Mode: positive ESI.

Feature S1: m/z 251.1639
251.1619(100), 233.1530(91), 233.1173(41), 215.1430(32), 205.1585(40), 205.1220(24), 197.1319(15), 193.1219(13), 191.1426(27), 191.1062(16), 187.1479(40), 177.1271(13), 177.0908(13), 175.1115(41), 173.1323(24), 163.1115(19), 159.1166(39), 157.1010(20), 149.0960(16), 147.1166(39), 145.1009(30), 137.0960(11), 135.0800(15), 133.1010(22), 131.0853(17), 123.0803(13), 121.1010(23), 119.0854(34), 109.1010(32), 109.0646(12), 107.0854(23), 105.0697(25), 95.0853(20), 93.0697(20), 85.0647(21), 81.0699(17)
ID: Neutral losses: H2O to 233.1530, 2 H2O to 215.1430, CH2O2 to 205.1585, CH2O2 + H2O to 187.1479. Low-mass fragments fit 173.1323 C13H17+, 163.1115 C11H15O+, 159.1166 C12H15+, 149.0960 C10H13O+, 147.1166 C11H15+, 137.0960 C9H13O+, 135.0800 C9H11O+, 131.0853 C10H11+, 123.0803 C8H11O+, 119.0854 C9H11+, 109.1010 C8H13+, 109.0646 C7H9O+, 107.0854 C8H11+, 105.0697 C8H9+, 95.0853 C7H11+, 93.0697 C7H9+, 85.0647 C5H9O+, 81.0699 C6H9+. It comes off at 490 s.

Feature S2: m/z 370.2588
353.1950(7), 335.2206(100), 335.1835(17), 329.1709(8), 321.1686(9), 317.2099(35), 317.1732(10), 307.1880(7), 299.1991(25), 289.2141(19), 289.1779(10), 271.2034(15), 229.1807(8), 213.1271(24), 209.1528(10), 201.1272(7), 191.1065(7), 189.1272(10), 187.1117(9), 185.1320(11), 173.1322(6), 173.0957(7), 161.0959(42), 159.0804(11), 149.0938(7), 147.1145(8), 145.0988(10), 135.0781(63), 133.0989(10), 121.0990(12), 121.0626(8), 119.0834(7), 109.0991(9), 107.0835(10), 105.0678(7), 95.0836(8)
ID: C20H36NO5+; most likely C20H32O5 as [M+NH4]+. No structure assigned. This scan alone may not settle the call. (p = 0.92). It comes off at 491 s.
Peaks: 159.0804: C11H11O+; 161.0959: C11H13O+; 173.0957: C12H13O+; 173.1322: C13H17+; 185.1320: C14H17+; 187.1117: C13H15O+; 189.1272: C13H17O+; 191.1065: C12H15O2+; 201.1272: C14H17O+; 209.1528: C13H21O2+; 299.1991: C20H27O2+ (H9NO3 lost); 317.2099: C20H29O3+ (2 H2O + NH3 lost); 335.2206: C20H31O4+ (H2O + NH3 lost)

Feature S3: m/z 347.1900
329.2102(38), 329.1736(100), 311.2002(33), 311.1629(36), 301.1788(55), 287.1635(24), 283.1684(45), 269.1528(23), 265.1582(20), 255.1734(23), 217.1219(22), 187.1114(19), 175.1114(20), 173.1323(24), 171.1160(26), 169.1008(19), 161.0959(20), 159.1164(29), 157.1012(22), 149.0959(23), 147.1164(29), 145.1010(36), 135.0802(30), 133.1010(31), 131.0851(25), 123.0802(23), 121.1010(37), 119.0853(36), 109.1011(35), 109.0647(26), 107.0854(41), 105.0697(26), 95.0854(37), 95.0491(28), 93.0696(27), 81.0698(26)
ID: Probably not a sample metabolite as such: calcium adduct ion, CaC16H34NO2Cl+. (p = 0.64). It comes off at 492 s.

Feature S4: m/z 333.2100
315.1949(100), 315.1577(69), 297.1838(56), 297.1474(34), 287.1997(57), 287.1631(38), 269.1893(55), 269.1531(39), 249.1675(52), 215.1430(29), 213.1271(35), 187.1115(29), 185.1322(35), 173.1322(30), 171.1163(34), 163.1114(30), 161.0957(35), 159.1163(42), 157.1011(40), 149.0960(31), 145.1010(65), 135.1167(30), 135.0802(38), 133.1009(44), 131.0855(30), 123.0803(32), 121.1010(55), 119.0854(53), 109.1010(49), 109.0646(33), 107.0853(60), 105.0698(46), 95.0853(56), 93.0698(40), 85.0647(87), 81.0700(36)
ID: Low-mass fragments fit 173.1322 C13H17+, 171.1163 C13H15+, 159.1163 C12H15+, 157.1011 C12H13+, 135.1167 C10H15+, 131.0855 C10H11+, 123.0803 C8H11O+, 119.0854 C9H11+, 109.1010 C8H13+, 109.0646 C7H9O+, 107.0853 C8H11+, 105.0698 C8H9+, 95.0853 C7H11+, 93.0698 C7H9+, 85.0647 C5H9O+, 81.0700 C6H9+. It comes off at 494 s.

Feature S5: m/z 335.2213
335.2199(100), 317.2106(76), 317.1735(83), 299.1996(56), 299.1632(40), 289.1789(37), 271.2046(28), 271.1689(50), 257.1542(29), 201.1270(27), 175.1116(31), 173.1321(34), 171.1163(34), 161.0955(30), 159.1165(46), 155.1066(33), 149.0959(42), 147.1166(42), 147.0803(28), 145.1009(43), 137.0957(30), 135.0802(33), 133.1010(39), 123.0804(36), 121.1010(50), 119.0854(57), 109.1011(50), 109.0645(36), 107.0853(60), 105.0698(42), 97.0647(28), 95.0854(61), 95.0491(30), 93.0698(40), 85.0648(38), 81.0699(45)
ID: Ion formula C20H31O4+; adduct and structure open. (p = 1.00). It comes off at 498 s.
Peaks: 81.0699: C6H9+; 85.0648: C5H9O+; 93.0698: C7H9+; 95.0491: C6H7O+; 95.0854: C7H11+; 97.0647: C6H9O+; 105.0698: C8H9+; 107.0853: C8H11+; 109.0645: C7H9O+; 109.1011: C8H13+; 119.0854: C9H11+; 123.0804: C8H11O+; 135.0802: C9H11O+; 137.0957: C9H13O+; 147.0803: C10H11O+; 147.1166: C11H15+; 149.0959: C10H13O+; 155.1066: C9H15O2+; 159.1165: C12H15+; 161.0955: C11H13O+; 171.1163: C13H15+; 173.1321: C13H17+; 175.1116: C12H15O+; 201.1270: C14H17O+; 271.1689: C18H23O2+ (C2H8O2 lost); 271.2046: C19H27O+ (CH2O2 + H2O lost); 289.1789: C18H25O3+ (C2H6O lost); 299.1996: C20H27O2+ (2 H2O lost); 317.2106: C20H29O3+ (H2O lost); 335.2199: precursor

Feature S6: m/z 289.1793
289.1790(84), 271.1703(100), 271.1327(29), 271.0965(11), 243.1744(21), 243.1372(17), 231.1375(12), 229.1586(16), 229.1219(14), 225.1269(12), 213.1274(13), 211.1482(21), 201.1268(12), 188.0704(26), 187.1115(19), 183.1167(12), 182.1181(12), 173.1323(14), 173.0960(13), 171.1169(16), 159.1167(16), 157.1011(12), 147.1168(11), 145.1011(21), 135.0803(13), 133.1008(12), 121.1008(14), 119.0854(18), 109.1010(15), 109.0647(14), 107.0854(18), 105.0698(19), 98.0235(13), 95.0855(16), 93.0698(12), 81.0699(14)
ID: Ion formula C18H25O3+; adduct and structure open. (p = 0.95). It comes off at 498 s.
Peaks: 81.0699: C6H9+; 93.0698: C7H9+; 95.0855: C7H11+; 105.0698: C8H9+; 107.0854: C8H11+; 109.0647: C7H9O+; 109.1010: C8H13+; 119.0854: C9H11+; 135.0803: C9H11O+; 147.1168: C11H15+; 157.1011: C12H13+; 159.1167: C12H15+; 171.1169: C13H15+; 173.0960: C12H13O+; 173.1323: C13H17+; 183.1167: C14H15+; 187.1115: C13H15O+; 201.1268: C14H17O+ (C4H8O2 lost); 211.1482: C16H19+ (C2H6O3 lost); 213.1274: C15H17O+ (C3H8O2 lost); 225.1269: C16H17O+ (C2H8O2 lost); 229.1219: C15H17O2+ (C3H8O lost); 229.1586: C16H21O+ (C2H4O2 lost); 231.1375: C15H19O2+ (C3H6O lost); 243.1372: C16H19O2+ (C2H6O lost); 243.1744: C17H23O+ (CH2O2 lost); 289.1790: precursor

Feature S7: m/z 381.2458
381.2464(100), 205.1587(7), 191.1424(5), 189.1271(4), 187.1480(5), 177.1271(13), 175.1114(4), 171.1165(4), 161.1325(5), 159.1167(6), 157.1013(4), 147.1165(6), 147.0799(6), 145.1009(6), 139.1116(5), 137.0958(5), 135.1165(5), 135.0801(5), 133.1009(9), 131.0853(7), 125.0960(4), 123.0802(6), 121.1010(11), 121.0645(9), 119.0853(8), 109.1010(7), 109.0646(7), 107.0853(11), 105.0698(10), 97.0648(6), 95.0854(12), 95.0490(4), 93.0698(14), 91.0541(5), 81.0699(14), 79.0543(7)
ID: Ranked ion formulas (unconfirmed): C22H37O3S+ 0.38. Low-mass fragments fit 171.1165 C13H15+, 161.1325 C12H17+, 159.1167 C12H15+, 157.1013 C12H13+, 147.1165 C11H15+, 139.1116 C9H15O+, 137.0958 C9H13O+, 135.1165 C10H15+, 135.0801 C9H11O+, 131.0853 C10H11+, 125.0960 C8H13O+, 123.0802 C8H11O+, 121.0645 C8H9O+, 119.0853 C9H11+, 109.1010 C8H13+, 109.0646 C7H9O+, 107.0853 C8H11+, 105.0698 C8H9+, 97.0648 C6H9O+, 95.0854 C7H11+, 95.0490 C6H7O+, 93.0698 C7H9+, 91.0541 C7H7+, 81.0699 C6H9+, 79.0543 C6H7+. Possible markers: 91.0541 (benzyl or tropylium). It comes off at 499 s.

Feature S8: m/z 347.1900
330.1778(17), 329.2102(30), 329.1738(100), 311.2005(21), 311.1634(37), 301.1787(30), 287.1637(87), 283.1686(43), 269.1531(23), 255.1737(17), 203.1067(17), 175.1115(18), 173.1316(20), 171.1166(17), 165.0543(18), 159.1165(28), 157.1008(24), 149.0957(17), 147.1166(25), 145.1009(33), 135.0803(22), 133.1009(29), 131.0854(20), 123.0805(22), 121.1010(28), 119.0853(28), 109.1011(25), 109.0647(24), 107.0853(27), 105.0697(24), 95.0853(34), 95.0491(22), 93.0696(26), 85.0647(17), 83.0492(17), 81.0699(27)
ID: Probably not a sample metabolite as such: calcium adduct ion, CaC16H34NO2Cl+. (p = 0.64). It comes off at 499 s.

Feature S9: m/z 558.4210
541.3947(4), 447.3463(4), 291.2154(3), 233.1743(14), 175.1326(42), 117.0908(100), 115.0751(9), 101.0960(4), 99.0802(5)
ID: [M+NH4]+ of C27H56O10; best candidate, uncertain: PPG (9), CC(O)COC(C)COC(C)COC(C)COC(C)COC(C)COC(C)COC(C)COC(C)CO. Class: Organooxygen compounds. (p = 0.67). It comes off at 499 s.
Peaks: 99.0802: C6H11O+; 115.0751: C6H11O2+; 117.0908: C6H13O2+; 175.1326: C9H19O3+; 233.1743: C12H25O4+; 541.3947: C27H57O10+ (NH3 lost)
Candidates for C27H56O10 [M+NH4]+, with the chance of each: PPG (9), CC(O)COC(C)COC(C)COC(C)COC(C)COC(C)COC(C)COC(C)COC(C)CO (67%); none of these (33%)

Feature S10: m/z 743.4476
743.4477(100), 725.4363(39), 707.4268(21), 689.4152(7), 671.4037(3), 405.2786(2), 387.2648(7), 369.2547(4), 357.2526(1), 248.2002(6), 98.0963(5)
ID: Neutral losses: H2O to 725.4363, 2 H2O to 707.4268, 3 H2O to 689.4152. Low-mass fragments fit 98.0963 C6H12N+. It comes off at 501 s.

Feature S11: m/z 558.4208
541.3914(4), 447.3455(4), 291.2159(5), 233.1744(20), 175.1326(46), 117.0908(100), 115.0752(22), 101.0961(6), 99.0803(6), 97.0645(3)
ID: [M+NH4]+ of C27H56O10; best candidate, uncertain: PPG (9), CC(O)COC(C)COC(C)COC(C)COC(C)COC(C)COC(C)COC(C)COC(C)CO. Class: Organooxygen compounds. (p = 0.67). It comes off at 511 s.
Peaks: 99.0803: C6H11O+; 101.0961: C6H13O+; 115.0752: C6H11O2+; 117.0908: C6H13O2+; 175.1326: C9H19O3+; 233.1744: C12H25O4+; 291.2159: C15H31O5+
Candidates for C27H56O10 [M+NH4]+, with the chance of each: PPG (9), CC(O)COC(C)COC(C)COC(C)COC(C)COC(C)COC(C)COC(C)COC(C)CO (67%); none of these (33%)

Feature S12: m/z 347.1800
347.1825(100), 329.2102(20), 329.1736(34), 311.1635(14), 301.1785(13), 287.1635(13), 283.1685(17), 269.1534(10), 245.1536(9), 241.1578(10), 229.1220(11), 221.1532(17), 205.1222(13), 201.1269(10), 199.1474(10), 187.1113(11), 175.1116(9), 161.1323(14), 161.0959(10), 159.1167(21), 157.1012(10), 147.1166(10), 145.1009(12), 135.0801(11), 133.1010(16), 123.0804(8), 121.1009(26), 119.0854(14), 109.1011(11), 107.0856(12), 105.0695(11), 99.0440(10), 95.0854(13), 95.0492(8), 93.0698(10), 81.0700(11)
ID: Low-mass fragments fit 161.1323 C12H17+, 159.1167 C12H15+, 157.1012 C12H13+, 147.1166 C11H15+, 135.0801 C9H11O+, 123.0804 C8H11O+, 119.0854 C9H11+, 109.1011 C8H13+, 107.0856 C8H11+, 105.0695 C8H9+, 99.0440 C5H7O2+, 95.0854 C7H11+, 95.0492 C6H7O+, 93.0698 C7H9+, 81.0700 C6H9+. It comes off at 513 s.

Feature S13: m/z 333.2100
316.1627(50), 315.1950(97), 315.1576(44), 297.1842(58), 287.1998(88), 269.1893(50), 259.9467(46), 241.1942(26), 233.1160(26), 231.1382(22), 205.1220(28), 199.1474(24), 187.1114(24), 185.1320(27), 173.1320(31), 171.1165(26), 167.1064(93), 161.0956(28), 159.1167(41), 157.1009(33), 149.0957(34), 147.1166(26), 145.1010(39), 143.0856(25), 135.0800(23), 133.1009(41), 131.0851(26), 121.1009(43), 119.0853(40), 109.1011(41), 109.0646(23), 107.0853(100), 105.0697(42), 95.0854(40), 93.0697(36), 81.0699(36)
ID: The ion at 167.1064 would be the monomer if this is a proton-bound dimer. Low-mass fragments fit 173.1320 C13H17+, 171.1165 C13H15+, 159.1167 C12H15+, 157.1009 C12H13+, 147.1166 C11H15+, 143.0856 C11H11+, 131.0851 C10H11+, 119.0853 C9H11+, 109.1011 C8H13+, 109.0646 C7H9O+, 107.0853 C8H11+, 105.0697 C8H9+, 95.0854 C7H11+, 93.0697 C7H9+, 81.0699 C6H9+. It comes off at 522 s.

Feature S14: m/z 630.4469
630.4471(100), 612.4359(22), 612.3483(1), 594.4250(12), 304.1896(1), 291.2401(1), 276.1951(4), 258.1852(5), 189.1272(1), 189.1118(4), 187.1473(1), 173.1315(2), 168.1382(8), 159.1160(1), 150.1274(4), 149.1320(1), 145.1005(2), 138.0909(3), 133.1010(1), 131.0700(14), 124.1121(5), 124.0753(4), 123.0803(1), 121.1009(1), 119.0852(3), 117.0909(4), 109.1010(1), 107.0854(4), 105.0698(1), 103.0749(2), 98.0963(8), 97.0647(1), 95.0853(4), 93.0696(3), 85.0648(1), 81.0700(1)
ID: C36H60N3O6+; most likely C36H59N3O6 as [M+H]+. No structure assigned. (p = 0.85). It comes off at 535 s.
Peaks: 81.0700: C6H9+; 85.0648: C5H9O+; 93.0696: C7H9+; 95.0853: C7H11+; 97.0647: C6H9O+; 98.0963: C6H12N+; 103.0749: C5H11O2+; 105.0698: C8H9+; 107.0854: C8H11+; 109.1010: C8H13+; 117.0909: C6H13O2+; 119.0852: C9H11+; 123.0803: C8H11O+; 124.0753: C7H10NO+; 124.1121: C8H14N+; 131.0700: C6H11O3+; 138.0909: C8H12NO+; 149.1320: C11H17+; 150.1274: C10H16N+; 159.1160: C12H15+; 168.1382: C10H18NO+; 173.1315: C13H17+; 187.1473: C14H19+; 189.1118: C9H17O4+; 189.1272: C13H17O+; 258.1852: C17H24NO+; 276.1951: C17H26NO2+; 304.1896: C18H26NO3+; 594.4250: C36H56N3O4+ (2 H2O lost); 612.4359: C36H58N3O5+ (H2O lost); 630.4471: precursor

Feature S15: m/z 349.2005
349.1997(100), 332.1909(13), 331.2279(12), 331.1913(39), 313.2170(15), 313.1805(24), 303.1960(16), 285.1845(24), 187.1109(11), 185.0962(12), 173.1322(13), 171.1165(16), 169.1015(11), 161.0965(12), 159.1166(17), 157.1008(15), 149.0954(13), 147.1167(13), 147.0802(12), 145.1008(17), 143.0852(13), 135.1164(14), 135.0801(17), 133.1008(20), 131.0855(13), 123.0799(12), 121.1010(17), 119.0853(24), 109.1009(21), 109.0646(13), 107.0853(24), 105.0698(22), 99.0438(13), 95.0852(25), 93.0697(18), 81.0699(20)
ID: Ion formula C20H29O5+; adduct and structure open. (p = 1.00). It comes off at 536 s.
Peaks: 81.0699: C6H9+; 93.0697: C7H9+; 95.0852: C7H11+; 99.0438: C5H7O2+; 105.0698: C8H9+; 107.0853: C8H11+; 109.0646: C7H9O+; 109.1009: C8H13+; 119.0853: C9H11+; 123.0799: C8H11O+; 131.0855: C10H11+; 135.0801: C9H11O+; 135.1164: C10H15+; 143.0852: C11H11+; 147.0802: C10H11O+; 147.1167: C11H15+; 149.0954: C10H13O+; 157.1008: C12H13+; 159.1166: C12H15+; 161.0965: C11H13O+; 169.1015: C13H13+; 171.1165: C13H15+; 173.1322: C13H17+; 185.0962: C13H13O+; 187.1109: C13H15O+; 285.1845: C19H25O2+ (CH2O2 + H2O lost); 303.1960: C19H27O3+ (CH2O2 lost); 313.1805: C20H25O3+ (2 H2O lost); 349.1997: precursor

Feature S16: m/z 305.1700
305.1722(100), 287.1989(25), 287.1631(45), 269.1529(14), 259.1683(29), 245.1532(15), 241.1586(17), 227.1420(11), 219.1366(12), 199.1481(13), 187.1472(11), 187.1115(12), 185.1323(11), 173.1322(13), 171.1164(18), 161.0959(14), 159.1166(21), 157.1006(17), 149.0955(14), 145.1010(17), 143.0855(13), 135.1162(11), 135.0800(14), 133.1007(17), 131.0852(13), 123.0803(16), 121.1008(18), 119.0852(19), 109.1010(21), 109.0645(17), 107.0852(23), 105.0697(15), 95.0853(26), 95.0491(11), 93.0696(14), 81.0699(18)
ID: Low-mass fragments fit 149.0955 C10H13O+, 143.0855 C11H11+, 135.1162 C10H15+, 135.0800 C9H11O+, 123.0803 C8H11O+, 119.0852 C9H11+, 109.1010 C8H13+, 109.0645 C7H9O+, 107.0852 C8H11+, 105.0697 C8H9+, 95.0853 C7H11+, 95.0491 C6H7O+, 93.0696 C7H9+, 81.0699 C6H9+. It comes off at 538 s.
